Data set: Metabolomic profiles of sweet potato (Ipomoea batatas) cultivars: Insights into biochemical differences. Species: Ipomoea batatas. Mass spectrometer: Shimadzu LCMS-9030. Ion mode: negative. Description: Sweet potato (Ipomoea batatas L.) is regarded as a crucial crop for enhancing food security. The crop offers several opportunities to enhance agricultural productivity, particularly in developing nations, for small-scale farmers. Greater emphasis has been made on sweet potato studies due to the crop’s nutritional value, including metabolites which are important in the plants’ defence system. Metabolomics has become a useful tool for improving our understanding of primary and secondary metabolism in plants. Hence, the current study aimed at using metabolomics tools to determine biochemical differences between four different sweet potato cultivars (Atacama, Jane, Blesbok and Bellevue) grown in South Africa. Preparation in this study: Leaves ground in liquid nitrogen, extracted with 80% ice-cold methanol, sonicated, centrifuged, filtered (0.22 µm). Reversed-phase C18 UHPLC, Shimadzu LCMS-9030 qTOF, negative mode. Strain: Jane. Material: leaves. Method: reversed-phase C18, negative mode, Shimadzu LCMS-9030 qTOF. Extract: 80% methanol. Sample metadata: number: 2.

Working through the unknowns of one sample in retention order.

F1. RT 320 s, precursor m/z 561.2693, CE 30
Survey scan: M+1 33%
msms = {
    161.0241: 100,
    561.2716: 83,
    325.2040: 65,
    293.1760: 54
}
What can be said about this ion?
Tentative composition C30H41O10-. A better scan would help confirm this. Confidence 0.78.
Peak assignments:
m/z 161.0241 C9H5O3-
m/z 293.1760 C17H25O4-
m/z 561.2716 C30H41O10- (precursor)

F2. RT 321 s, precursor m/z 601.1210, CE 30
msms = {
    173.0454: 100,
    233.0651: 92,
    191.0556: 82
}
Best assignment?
Tentative composition C28H25O15-. Confidence 0.60.
Peak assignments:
m/z 173.0454 C7H9O5-
m/z 191.0556 C7H11O6-
Ranked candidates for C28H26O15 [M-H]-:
O=C(O)CC(=O)OC1C(OC(=O)C=Cc2ccc(O)c(O)c2)CC(O)(C(=O)O)CC1OC(=O)C=Cc1ccc(O)c(O)c1 0.13
O=C(O)CC(=O)OC1CC(O)(C(=O)O)CC(OC(=O)C=Cc2ccc(O)c(O)c2)C1OC(=O)C=Cc1ccc(O)c(O)c1 0.09
COC(=O)C(=O)OC1(C(=O)O)CC(OC(=O)C=Cc2ccc(O)c(O)c2)C(O)C(OC(=O)C=Cc2ccc(O)c(O)c2)C1 0.08
O=C(O)CC(=O)OC1CC(OC(=O)C=Cc2ccc(O)c(O)c2)(C(=O)O)CC(OC(=O)C=Cc2ccc(O)c(O)c2)C1O 0.07
O=C(O)CC(=O)OC1C(O)CC(OC(=O)C=Cc2ccc(O)c(O)c2)(C(=O)O)CC1OC(=O)C=Cc1ccc(O)c(O)c1 0.06
not listed 0.57

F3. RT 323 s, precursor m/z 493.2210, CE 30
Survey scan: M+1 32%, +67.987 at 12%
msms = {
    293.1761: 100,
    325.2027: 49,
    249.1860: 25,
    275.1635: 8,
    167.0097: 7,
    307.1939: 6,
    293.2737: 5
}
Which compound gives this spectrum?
No formula scored well. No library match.

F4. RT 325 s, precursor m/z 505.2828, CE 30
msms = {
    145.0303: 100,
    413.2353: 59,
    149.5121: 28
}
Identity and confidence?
The ion is C28H41O8-. A better scan would help confirm this.

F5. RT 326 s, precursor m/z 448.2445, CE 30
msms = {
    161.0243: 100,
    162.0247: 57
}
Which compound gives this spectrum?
Likely formula C25H36O7 ([M-H]-, ion C25H35O7-). The selected precursor is its M+1 isotope peak. Confidence 0.76.

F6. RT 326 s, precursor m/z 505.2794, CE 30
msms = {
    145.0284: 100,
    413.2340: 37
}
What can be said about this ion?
Likely formula C28H42O8 ([M-H]-, ion C28H41O8-). A better scan would help confirm this. Confidence 0.91.
Peak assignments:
m/z 145.0284 C9H5O2-
m/z 413.2340 C25H33O5- (loss of C3H8O3)

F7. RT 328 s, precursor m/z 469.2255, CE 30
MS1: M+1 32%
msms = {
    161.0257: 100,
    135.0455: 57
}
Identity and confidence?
Tentative composition C27H33O7-. A better scan would help confirm this.

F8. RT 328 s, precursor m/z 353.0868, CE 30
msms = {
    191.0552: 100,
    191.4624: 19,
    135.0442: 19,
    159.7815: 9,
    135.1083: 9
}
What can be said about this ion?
Tentatively Chlorogenic Acid, O=C(C=Cc1ccc(O)c(O)c1)OC1CC(O)(C(=O)O)CC(O)C1O or a related isomer (C16H18O9, [M-H]-). Confidence 0.52.
Peak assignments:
m/z 135.0442 C8H7O2-
m/z 191.0552 C7H11O6- (loss of C9H6O3)
Ranked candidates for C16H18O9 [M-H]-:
Chlorogenic Acid, O=C(C=Cc1ccc(O)c(O)c1)OC1CC(O)(C(=O)O)CC(O)C1O 0.45
not listed 0.55

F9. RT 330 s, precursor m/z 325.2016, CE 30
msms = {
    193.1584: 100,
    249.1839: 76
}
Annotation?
The ion is C18H29O5-. A better scan would help confirm this.

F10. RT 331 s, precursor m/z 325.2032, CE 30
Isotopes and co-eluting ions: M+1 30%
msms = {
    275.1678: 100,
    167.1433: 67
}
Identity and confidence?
Tentative composition C18H29O5-. A better scan would help confirm this.

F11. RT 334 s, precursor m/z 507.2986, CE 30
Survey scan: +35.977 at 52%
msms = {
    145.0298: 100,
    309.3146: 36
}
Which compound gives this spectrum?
The ion is C28H43O8-. A better scan would help confirm this. Confidence 0.91.
Peak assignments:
m/z 145.0298 C9H5O2-

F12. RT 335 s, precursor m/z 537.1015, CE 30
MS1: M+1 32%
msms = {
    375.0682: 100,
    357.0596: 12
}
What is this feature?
[M+Na-2H]- of C25H24O12, probably 3,4-di-O-caffeoylquinic acid, O=C(C=Cc1ccc(O)c(O)c1)OC1CC(O)(C(=O)O)CC(O)C1OC(=O)C=Cc1ccc(O)c(O)c1. This ion alone may not settle the call. Confidence 0.73.
Peak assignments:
m/z 375.0682 C16H16NaO9- (loss of C9H6O3)

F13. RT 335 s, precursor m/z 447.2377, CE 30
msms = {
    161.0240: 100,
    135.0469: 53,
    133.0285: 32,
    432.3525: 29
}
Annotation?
Likely formula C25H36O7 ([M-H]-, ion C25H35O7-). A better scan would help confirm this. Confidence 0.88. The spectrum may be mixed.
Peak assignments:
m/z 133.0285 C8H5O2-
m/z 161.0240 C9H5O3-

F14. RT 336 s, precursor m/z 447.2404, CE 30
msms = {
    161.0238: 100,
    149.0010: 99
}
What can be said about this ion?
Likely formula C25H36O7 ([M-H]-, ion C25H35O7-). A better scan would help confirm this. Confidence 0.90. The spectrum may be mixed.
Peak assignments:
m/z 161.0238 C9H5O3-

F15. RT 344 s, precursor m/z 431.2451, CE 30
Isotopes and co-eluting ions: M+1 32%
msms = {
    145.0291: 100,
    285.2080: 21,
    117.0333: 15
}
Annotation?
Tentative composition C25H35O6-. Confidence 0.78.
Peak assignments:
m/z 145.0291 C9H5O2-

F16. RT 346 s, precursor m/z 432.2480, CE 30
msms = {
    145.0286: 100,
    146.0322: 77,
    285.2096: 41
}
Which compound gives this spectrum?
The ion is C25H35O6-. The selected precursor is its M+1 isotope peak.

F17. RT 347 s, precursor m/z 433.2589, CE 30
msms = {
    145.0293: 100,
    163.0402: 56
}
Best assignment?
Likely formula C25H38O6 ([M-H]-, ion C25H37O6-). A better scan would help confirm this. Confidence 0.91.
Peak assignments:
m/z 145.0293 C9H5O2-
m/z 163.0402 C9H7O3-
Ranked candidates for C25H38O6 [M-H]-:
O=C(O)CCCCCCCC(O)CCCCCCCOC(=O)C=Cc1ccc(O)cc1 (in silico) 0.04
O=C(O)CCCCCCCCC(O)CCCCCCOC(=O)C=Cc1ccc(O)cc1 (in silico) 0.03
O=C(O)CCCCCCCCC(CCCCCCO)OC(=O)C=Cc1ccc(O)cc1 (in silico) 0.03
not listed 0.90

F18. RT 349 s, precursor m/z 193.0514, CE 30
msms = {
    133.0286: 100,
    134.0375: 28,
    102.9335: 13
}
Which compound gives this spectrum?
The ion is C10H9O4-. Confidence 0.99.
Peak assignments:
m/z 133.0286 C8H5O2- (loss of C2H4O2)
m/z 134.0375 C8H6O2-•

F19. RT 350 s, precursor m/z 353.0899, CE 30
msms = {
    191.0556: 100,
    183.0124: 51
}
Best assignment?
Tentative composition C16H17O9-. May be an in-source fragment. Confidence 0.81.
Peak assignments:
m/z 191.0556 C7H11O6- (loss of C9H6O3)
